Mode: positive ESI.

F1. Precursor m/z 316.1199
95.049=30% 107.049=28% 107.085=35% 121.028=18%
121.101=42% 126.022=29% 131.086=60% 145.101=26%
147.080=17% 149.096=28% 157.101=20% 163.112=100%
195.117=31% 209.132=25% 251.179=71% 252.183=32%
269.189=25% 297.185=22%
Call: By mass alone: 163.112 C11H15O+, 157.101 C12H13+, 149.096 C10H13O+, 145.101 C11H13+, 131.086 C10H11+, 121.101 C9H13+, 107.085 C8H11+, 107.049 C7H7O+, 95.049 C6H7O+. Elutes at 4.1 min.

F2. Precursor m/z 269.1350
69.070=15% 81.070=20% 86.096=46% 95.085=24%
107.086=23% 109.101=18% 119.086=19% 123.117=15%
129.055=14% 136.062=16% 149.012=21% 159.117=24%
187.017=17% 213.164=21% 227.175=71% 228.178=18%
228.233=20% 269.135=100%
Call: By mass alone: 159.117 C12H15+, 136.062 C5H6N5+, 129.055 C6H9O3+, 123.117 C9H15+, 119.086 C9H11+, 109.101 C8H13+, 107.086 C8H11+, 95.085 C7H11+, 81.070 C6H9+, 69.070 C5H9+. Possible markers: 136.062 (protonated adenine). Elutes at 4.1 min.

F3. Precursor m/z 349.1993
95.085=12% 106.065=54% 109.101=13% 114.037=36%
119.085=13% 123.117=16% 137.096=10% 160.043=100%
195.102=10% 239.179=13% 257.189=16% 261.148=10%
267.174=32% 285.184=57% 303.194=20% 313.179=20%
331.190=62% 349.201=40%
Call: Ion C20H29O5+, likely [M+H]+ of C20H28O5; structure open. Elutes at 4.1 min.
Fragment ions: 349.201 C20H29O5+ precursor; 331.190 C20H27O4+ (H2O lost); 313.179 C20H25O3+ (2 H2O lost); 303.194 C19H27O3+ (CH2O2 lost); 285.184 C19H25O2+ (CH2O2 + H2O lost); 267.174 C19H23O+ (CH6O4 lost); 261.148 C16H21O3+ (C4H8O2 lost); 257.189 C18H25O+ (C2H4O4 lost); 239.179 C18H23+ (C2H6O5 lost); 195.102 C11H15O3+ (C9H14O2 lost); 137.096 C9H13O+; 123.117 C9H15+; 119.085 C9H11+; 109.101 C8H13+; 95.085 C7H11+

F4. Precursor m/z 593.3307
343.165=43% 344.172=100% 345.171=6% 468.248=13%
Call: Ion C33H45N4O6+, likely [M+H]+ of C33H44N4O6; structure open. Likely class: Tetrapyrroles and derivatives. Elutes at 4.1 min.
Chance of each structure for C33H44N4O6 [M+H]+: CCC1=C(C)C(Cc2[nH]c(C=C3N=C(CC4NC(=O)C(C)C4CC)C(C)=C3CCC(=O)O)c(CCC(=O)O)c2C)NC1=O (in silico) (16%); other (84%)
Fragment ions: 468.248 C26H34N3O5+ (C7H11NO lost); 344.172 C19H24N2O4+•; 343.165 C19H23N2O4+

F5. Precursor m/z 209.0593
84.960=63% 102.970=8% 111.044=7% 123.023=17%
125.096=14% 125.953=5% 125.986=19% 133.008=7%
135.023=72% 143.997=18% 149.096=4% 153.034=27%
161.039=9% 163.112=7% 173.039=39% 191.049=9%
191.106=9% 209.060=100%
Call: Neutral losses: H2O to 191.049, 2 H2O to 173.039. By mass alone: 125.096 C8H13O+. Elutes at 4.1 min.

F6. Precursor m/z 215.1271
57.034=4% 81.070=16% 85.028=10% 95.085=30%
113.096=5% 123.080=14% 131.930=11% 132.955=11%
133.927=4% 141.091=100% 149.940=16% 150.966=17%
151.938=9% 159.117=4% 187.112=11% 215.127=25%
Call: Ion C11H19O4+, likely [M+H]+ of C11H18O4; structure open. Elutes at 4.2 min.
Fragment ions: 215.127 C11H19O4+ precursor; 141.091 C8H13O2+ (C3H6O2 lost); 123.080 C8H11O+ (C3H8O3 lost); 113.096 C7H13O+ (C4H6O3 lost); 95.085 C7H11+ (C4H8O4 lost); 85.028 C4H5O2+ (C7H14O2 lost); 81.070 C6H9+ (C5H10O4 lost); 57.034 C3H5O+ (C8H14O3 lost)

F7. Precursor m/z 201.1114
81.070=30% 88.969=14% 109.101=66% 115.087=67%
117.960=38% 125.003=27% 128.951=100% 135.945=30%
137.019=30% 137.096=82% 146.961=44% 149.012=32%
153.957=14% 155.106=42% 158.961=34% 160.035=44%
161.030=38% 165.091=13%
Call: Tentative composition C10H17O4+. Much of the strong signal is not assigned to this ion. Elutes at 4.2 min.

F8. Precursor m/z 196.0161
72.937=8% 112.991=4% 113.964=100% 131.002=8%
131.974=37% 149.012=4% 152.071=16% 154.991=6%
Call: Probably not a sample metabolite as such: iron adduct ion, FeC6H10N3O+. Elutes at 4.2 min.

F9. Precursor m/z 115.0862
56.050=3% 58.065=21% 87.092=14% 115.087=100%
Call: Tentatively 1,3-Dimethyl-2-imidazolidinone, CN1CCN(C)C1=O (C5H10N2O, [M+H]+). Elutes at 4.2 min.
Chance of each structure for C5H10N2O [M+H]+: 1,3-Dimethyl-2-imidazolidinone, CN1CCN(C)C1=O (68%); 1-methylpiperazin-2-one, CN1CCNCC1=O (7%); other (25%)
Fragment ions: 115.087 C5H11N2O+ precursor; 87.092 C4H11N2+ (CO lost); 58.065 C3H8N+ (C2H3NO lost); 56.050 C3H6N+ (C2H5NO lost)

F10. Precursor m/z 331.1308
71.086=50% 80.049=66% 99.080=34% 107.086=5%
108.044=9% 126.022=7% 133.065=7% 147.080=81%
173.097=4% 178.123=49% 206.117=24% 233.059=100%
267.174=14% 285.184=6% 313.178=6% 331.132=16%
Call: By mass alone: 108.044 C6H6NO+, 99.080 C6H11O+, 80.049 C5H6N+, 71.086 C5H11+. Tentative formulas, best first: C17H20ClN4O+ (83% of fragment height); C14H23N2O5S+ (86% of fragment height). Elutes at 4.2 min.

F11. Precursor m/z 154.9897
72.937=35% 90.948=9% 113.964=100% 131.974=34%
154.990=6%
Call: Reads as inorganic or metal-containing ion. Elutes at 4.2 min.

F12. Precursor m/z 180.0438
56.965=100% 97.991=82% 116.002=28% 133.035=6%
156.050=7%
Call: Probably not a sample metabolite as such: calcium adduct ion, CaC6H10N3O+. Elutes at 4.2 min.

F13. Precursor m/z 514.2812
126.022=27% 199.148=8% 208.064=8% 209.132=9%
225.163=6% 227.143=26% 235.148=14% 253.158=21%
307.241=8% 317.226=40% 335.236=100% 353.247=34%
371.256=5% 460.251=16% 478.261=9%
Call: Tentatively 7-oxo-taurodeoxycholate, CC(CCC(=O)NCCS(=O)(=O)O)C1CCC2C3C(=O)CC4CC(O)CCC4(C)C3CC(O)C12C (C26H43NO7S, [M+H]+). Likely class: Steroids and steroid derivatives. Elutes at 4.2 min.
Chance of each structure for C26H43NO7S [M+H]+: 7-oxo-taurodeoxycholate, CC(CCC(=O)NCCS(=O)(=O)O)C1CCC2C3C(=O)CC4CC(O)CCC4(C)C3CC(O)C12C (53%); other (47%)
Fragment ions: 478.261 C26H40NO5S+ (2 H2O lost); 460.251 C26H38NO4S+ (3 H2O lost); 353.247 C24H33O2+ (C2H11NO5S lost); 335.236 C24H31O+ (C2H13NO6S lost); 317.226 C24H29+ (C2H15NO7S lost); 307.241 C23H31+; 253.158 C18H21O+; 235.148 C18H19+; 227.143 C16H19O+; 225.163 C17H21+; 209.132 C16H17+; 208.064 C7H14NO4S+; 199.148 C15H19+; 126.022 C2H8NO3S+

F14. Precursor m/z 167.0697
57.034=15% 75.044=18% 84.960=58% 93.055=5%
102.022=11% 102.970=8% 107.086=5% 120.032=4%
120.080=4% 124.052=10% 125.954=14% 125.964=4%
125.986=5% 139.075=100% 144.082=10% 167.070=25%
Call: Tentatively 3,4-Dimethoxybenzaldehyde, COc1ccc(C=O)cc1OC (C9H10O3, [M+H]+). Elutes at 4.3 min.
Chance of each structure for C9H10O3 [M+H]+: 3,4-Dimethoxybenzaldehyde, COc1ccc(C=O)cc1OC (51%); 3,5-Dimethoxybenzaldehyde, COc1cc(C=O)cc(OC)c1 (12%); other (37%)
Fragment ions: 167.070 C9H11O3+ precursor; 139.075 C8H11O2+ (CO lost); 75.044 C3H7O2+ (C6H4O lost); 57.034 C3H5O+ (C6H6O2 lost)

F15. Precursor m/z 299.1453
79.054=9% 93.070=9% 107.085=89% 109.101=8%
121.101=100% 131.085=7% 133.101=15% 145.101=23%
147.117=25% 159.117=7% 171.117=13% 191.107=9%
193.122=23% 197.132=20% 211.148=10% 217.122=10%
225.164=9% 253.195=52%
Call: Tentative composition C13H24NaO6+. Another ion of the same compound would help confirm this. Elutes at 4.3 min.
Fragment ions: 193.122 C12H17O2+ (CH7NaO4 lost); 191.107 C12H15O2+ (CH9NaO4 lost); 159.117 C12H15+ (CH9NaO6 lost); 147.117 C11H15+ (C2H9NaO6 lost); 145.101 C11H13+ (C2H11NaO6 lost); 133.101 C10H13+ (C3H11NaO6 lost); 131.085 C10H11+ (C3H13NaO6 lost); 121.101 C9H13+ (C4H11NaO6 lost); 109.101 C8H13+ (C5H11NaO6 lost); 107.085 C8H11+ (C5H13NaO6 lost); 93.070 C7H9+; 79.054 C6H7+

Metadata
Sample origin: Nasua nasua
Instrument: Q Exactive
Study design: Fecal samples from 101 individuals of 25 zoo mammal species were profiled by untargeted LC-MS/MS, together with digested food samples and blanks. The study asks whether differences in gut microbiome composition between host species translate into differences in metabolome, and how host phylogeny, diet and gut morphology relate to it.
Method: LC-MS/MS, Q Exactive, DDA
Extract: 50% methanol
Material: feces
Data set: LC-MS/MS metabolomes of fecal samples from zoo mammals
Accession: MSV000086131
